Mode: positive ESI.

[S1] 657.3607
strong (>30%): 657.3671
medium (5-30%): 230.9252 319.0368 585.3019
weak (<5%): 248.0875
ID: Tentative composition C28H58NaO15+. This ion alone may not settle the call. tR 201 s.

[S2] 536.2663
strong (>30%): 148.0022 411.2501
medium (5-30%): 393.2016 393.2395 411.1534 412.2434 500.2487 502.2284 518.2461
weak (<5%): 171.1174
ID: Tentatively CC(CCC(=O)NCCS(=O)(=O)O)C1CCC2C3C(O)CC4CC(O)CCC4(C)C3CC(=O)C12C or a related isomer (C26H43NO7S, [M+Na]+). tR 242 s.
Peaks:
  m/z 412.2434 C23H35NNaO4+
  m/z 411.2501 C24H36NaO4+
  m/z 171.1174 C13H15+

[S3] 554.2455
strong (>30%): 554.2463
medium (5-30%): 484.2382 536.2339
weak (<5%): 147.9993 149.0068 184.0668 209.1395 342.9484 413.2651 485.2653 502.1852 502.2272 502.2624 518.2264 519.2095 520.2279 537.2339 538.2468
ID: Tentative composition C29H36N3O8+. A better scan would help confirm this. tR 261 s.

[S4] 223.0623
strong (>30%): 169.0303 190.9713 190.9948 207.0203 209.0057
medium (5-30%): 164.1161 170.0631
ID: Reads as siloxane background ion. A better scan would help confirm this. tR 281 s.

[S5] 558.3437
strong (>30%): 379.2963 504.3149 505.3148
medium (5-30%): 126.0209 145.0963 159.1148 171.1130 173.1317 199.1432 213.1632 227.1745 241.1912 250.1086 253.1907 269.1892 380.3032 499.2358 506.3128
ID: Tentatively CC(CCCC(C)C1CCC2C3C(O)CC4CC(O)CCC4(C)C3CC(O)C12C)C(=O)NCCS(=O)(=O)O or a related isomer (C29H51NO7S, [M+H]+). Likely class: Steroids and steroid derivatives. tR 294 s.
Structure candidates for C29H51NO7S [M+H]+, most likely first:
  CC(CCCC(C)C1CCC2C3C(O)CC4CC(O)CCC4(C)C3CC(O)C12C)C(=O)NCCS(=O)(=O)O, p=27%
  CC(CCCC(C)C1C(O)CC2C3C(O)CC4CC(O)CCC4(C)C3CCC21C)C(=O)NCCS(=O)(=O)O (in silico), p=6%
  CC(CCCC(C)C1CCC2C3C(O)CC4CC(O)CC(O)C4(C)C3CCC12C)C(=O)NCCS(=O)(=O)O, p=5%
  not listed, p=62%
Peaks:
  m/z 506.3128 C25H48NO7S+ (C4H4 lost)
  m/z 505.3148 C26H49O7S+ (C3H3N lost)
  m/z 504.3149 C29H46NO4S+ (3 H2O lost)
  m/z 379.2963 C27H39O+
  m/z 269.1892 C19H25O+
  m/z 213.1632 C16H21+
  m/z 173.1317 C13H17+
  m/z 126.0209 C2H8NO3S+

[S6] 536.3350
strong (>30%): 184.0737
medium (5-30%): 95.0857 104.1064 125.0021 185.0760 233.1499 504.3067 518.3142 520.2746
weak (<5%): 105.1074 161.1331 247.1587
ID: Likely the lipid PC 18:1 (C26H50NO8P, [M+H]+). tR 298 s.
Peaks:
  m/z 504.3067 C25H47NO7P+ (CH4O lost)
  m/z 184.0737 C5H15NO4P+
  m/z 161.1331 C12H17+
  m/z 104.1064 C5H14NO+
  m/z 95.0857 C7H11+

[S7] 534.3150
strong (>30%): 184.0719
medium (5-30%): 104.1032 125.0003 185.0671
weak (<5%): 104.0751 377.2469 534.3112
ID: A weak lead: PC 18:2, C26H48NO8P, [M+H]+. tR 302 s.
Peaks:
  m/z 377.2469 C19H38O5P+
  m/z 185.0671 C8H11NO4+•
  m/z 184.0719 C5H15NO4P+
  m/z 125.0003 C2H6O4P+

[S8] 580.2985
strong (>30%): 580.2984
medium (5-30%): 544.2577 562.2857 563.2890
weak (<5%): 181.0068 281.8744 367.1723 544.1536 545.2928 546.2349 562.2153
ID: Mass differences fit H2O to 562.2857. Tentative formulas, best first: C28H48NNaO8P+ 0.14. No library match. tR 327 s.

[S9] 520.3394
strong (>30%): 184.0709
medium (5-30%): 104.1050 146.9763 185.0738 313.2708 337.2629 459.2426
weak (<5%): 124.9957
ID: Composition C26H51NO7P+; not identified further. A better scan would help confirm this. tR 350 s.

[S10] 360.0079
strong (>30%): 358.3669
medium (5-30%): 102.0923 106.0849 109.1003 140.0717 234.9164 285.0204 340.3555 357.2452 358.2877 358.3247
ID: Small ions: 106.0849 C4H12NO2+, 102.0923 C5H12NO+. Formula: undetermined. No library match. tR 367 s.

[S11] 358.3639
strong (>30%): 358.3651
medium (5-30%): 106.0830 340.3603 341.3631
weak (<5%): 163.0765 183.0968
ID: Composition C22H48NO2+; not identified further. A better scan would help confirm this. tR 368 s.

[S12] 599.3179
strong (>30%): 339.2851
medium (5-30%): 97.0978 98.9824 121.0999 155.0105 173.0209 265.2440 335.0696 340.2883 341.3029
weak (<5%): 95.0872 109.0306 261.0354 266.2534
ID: Composition C27H52O12P+; not identified further. A better scan would help confirm this. tR 373 s.

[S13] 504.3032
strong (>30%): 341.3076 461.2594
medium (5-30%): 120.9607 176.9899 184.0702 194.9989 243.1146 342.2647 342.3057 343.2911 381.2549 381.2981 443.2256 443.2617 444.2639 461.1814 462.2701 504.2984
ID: Composition C23H48NNaO7P+; not identified further. A better scan would help confirm this. tR 383 s.

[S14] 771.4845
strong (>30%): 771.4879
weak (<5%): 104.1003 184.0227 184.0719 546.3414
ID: A weak lead: PS 34:5, C40H68NO10P, [M+NH4]+. A better scan would help confirm this. tR 386 s.
Peaks:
  m/z 771.4879 precursor
  m/z 184.0719 C5H15NO4P+
  m/z 184.0227 C7H6NO5+

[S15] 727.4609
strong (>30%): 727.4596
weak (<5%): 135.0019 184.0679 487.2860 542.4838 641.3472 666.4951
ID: Tentative composition C37H68NaO12+. This ion alone may not settle the call. tR 386 s.

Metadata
Source given for the study: animalia
Instrument: maXis
Preparation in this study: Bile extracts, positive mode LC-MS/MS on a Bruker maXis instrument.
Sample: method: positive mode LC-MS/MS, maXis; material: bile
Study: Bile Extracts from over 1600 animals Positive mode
Keywords: Bile Acids, Animals, Bile Salts
Repository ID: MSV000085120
